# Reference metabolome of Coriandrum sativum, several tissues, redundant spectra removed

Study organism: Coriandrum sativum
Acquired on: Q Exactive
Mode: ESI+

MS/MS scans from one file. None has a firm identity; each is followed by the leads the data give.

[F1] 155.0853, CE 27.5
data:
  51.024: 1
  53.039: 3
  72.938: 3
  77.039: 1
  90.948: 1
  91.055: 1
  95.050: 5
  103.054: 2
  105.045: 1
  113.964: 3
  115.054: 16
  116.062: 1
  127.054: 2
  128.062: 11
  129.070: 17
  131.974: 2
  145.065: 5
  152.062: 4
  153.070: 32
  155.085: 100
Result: Composition C12H11+; not identified further.

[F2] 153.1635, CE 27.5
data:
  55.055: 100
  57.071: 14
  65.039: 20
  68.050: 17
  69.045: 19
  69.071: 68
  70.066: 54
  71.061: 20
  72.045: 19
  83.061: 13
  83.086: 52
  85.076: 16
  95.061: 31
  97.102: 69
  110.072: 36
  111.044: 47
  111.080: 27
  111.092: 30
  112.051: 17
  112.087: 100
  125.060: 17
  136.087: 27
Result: Losses from the precursor: C4H8 to 97.102. Small ions: 97.102 C7H13+, 83.086 C6H11+, 69.071 C5H9+. No confident formula. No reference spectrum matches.

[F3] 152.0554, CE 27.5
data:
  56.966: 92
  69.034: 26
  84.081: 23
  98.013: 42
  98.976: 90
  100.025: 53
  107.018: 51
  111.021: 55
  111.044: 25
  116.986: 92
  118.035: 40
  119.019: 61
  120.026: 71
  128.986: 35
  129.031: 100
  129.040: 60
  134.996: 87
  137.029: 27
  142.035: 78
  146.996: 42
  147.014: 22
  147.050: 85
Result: No confident formula. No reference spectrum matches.

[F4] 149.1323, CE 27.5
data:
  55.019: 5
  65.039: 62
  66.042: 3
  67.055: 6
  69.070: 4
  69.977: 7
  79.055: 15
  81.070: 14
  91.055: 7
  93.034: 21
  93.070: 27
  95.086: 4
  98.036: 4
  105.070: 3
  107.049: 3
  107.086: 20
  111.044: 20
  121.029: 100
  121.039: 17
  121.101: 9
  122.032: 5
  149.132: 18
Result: Composition C11H17+; not identified further.

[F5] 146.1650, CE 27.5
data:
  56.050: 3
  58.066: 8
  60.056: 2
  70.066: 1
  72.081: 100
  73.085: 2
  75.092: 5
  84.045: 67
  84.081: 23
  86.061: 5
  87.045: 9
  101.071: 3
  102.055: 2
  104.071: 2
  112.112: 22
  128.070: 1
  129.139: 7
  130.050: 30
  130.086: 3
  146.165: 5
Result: [M+H]+ of C7H19N3: spermidine, NCCCCNCCCN. Much of the strong signal is not assigned to this ion.

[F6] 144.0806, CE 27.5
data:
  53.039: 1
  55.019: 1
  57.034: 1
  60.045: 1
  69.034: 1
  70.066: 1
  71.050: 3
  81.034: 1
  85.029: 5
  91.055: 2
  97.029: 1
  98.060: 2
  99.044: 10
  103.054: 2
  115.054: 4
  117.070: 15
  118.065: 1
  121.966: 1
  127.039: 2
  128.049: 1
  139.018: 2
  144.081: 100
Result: Composition C10H10N+; not identified further.

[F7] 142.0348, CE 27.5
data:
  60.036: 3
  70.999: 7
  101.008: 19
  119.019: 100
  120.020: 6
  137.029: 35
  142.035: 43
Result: Probably not a sample metabolite as such: magnesium adduct ion, MgC4H8NO3+. Confidence 0.95.

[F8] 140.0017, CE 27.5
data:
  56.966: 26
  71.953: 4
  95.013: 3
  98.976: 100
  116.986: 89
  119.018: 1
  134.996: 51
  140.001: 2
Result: Likely inorganic or metal-containing ion. Confidence 0.80.

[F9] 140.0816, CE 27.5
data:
  56.966: 3
  57.046: 20  # C2H5N2+ (loss of C4H5NO)
  57.935: 14
  58.029: 28  # C2H4NO+ (loss of C4H6N2)
  69.034: 3
  70.066: 7  # C4H8N+ (loss of C2H2N2O)
  71.061: 7  # C3H7N2+ (loss of C3H3NO)
  81.045: 5  # C4H5N2+ (loss of C2H5NO)
  82.029: 4  # C4H4NO+ (loss of C2H6N2)
  94.066: 3
  95.061: 5  # C5H7N2+ (loss of CH3NO)
  96.045: 3
  98.072: 100  # C4H8N3+ (loss of C2H2O)
  98.976: 5
  99.056: 25  # C4H7N2O+ (loss of C2H3N)
  112.076: 4
  112.087: 4  # C5H10N3+ (loss of CO)
  116.972: 31
  116.986: 4
  122.071: 42  # C6H8N3+ (loss of H2O)
  134.996: 9
  140.082: 45  # precursor
Result: Likely formula C6H9N3O ([M+H]+, ion C6H10N3O+). Confidence 0.82.

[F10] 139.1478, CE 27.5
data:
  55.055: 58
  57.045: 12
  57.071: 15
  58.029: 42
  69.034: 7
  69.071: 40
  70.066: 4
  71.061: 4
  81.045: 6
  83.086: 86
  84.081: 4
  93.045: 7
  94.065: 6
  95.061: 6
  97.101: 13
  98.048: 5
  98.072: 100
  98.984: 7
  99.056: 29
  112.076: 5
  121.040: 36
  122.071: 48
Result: Ion formula probably C10H19+. Much of the strong signal is not assigned to this ion.

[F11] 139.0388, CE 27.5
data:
  55.055: 2
  56.966: 10
  57.936: 2
  65.039: 13  # C5H5+ (loss of C2H2O3)
  67.055: 2
  69.034: 3
  69.071: 3
  79.055: 2
  83.050: 3
  93.034: 7  # C6H5O+ (loss of CH2O2)
  93.070: 4
  95.050: 5  # C6H7O+ (loss of CO2)
  97.065: 2
  98.976: 10
  98.985: 4
  111.044: 27  # C6H7O2+ (loss of CO)
  116.972: 8
  116.986: 10
  121.029: 100  # C7H5O2+ (loss of H2O)
  122.032: 4
  134.996: 12
  139.039: 10  # precursor
Result: Likely formula C7H6O3 ([M+H]+, ion C7H7O3+). Confidence 0.79.

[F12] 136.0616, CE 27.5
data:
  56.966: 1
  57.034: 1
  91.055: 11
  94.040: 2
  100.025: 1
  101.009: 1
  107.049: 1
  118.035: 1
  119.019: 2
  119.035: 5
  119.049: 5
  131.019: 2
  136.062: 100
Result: Composition C5H6N5+; not identified further.

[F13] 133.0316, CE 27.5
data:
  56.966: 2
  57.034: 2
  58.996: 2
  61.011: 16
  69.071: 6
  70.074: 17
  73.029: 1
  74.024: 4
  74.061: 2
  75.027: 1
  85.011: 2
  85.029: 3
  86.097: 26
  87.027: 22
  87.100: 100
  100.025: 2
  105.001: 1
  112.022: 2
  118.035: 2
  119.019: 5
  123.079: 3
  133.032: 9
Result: Losses from the precursor: CH2O2 to 87.027. Small ions: 69.071 C5H9+. No confident formula. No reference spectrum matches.

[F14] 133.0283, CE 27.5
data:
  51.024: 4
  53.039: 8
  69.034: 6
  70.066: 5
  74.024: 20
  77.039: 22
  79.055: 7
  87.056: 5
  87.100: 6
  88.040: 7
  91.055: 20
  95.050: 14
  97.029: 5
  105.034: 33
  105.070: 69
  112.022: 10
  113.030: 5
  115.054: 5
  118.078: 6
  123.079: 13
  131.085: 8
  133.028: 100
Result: Ion formula probably C8H5O2+.

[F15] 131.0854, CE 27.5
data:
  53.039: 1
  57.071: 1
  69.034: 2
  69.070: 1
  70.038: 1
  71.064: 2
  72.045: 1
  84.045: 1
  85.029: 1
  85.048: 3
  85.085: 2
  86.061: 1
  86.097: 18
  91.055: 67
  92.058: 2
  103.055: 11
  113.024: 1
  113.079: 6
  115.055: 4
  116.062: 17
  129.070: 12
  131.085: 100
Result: Losses from the precursor: C2H4 to 103.055. Small ions: 129.070 C10H9+, 115.055 C9H7+, 103.055 C8H7+, 91.055 C7H7+. No confident formula. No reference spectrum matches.
